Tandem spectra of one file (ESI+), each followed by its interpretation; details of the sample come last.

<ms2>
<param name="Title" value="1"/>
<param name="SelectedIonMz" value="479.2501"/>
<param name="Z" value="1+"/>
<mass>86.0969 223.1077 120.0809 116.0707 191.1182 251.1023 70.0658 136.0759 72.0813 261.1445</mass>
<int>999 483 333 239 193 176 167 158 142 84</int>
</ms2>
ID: Fragments with one fitting formula: 136.0759 C8H10NO+, 120.0809 C8H10N+, 116.0707 C5H10NO2+, 86.0969 C5H12N+, 72.0813 C4H10N+, 70.0658 C4H8N+. Ranked ion formulas (unconfirmed): C23H35N4O7+ 0.22. RT = 262 s

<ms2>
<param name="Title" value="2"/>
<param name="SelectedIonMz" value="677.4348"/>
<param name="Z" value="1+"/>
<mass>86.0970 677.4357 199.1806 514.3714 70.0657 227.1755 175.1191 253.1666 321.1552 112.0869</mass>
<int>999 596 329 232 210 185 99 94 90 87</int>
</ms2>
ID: Fragments with one fitting formula: 112.0869 C5H10N3+, 86.0970 C5H12N+, 70.0657 C4H8N+. RT = 264 s

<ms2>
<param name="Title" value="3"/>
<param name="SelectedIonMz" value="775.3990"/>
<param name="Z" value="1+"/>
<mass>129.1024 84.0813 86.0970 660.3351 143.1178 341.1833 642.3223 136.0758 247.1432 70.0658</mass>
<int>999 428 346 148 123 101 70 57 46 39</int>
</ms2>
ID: Fragments with one fitting formula: 143.1178 C7H15N2O+, 136.0758 C8H10NO+, 129.1024 C6H13N2O+, 86.0970 C5H12N+, 84.0813 C5H10N+. RT = 265 s

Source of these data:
Organism: Leptolyngbya boryana PCC 6306
Instrument: Q Exactive HF
Study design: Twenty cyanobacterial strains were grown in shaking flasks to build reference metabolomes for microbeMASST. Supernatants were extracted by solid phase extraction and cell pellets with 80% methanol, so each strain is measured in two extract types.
Sample metadata: extract: solid phase extraction; setting: shaking flask culture; material: culture supernatant
Study: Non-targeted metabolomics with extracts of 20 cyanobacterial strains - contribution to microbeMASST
Tags: Cyanobacteria, Non-targeted metabolomics
Repository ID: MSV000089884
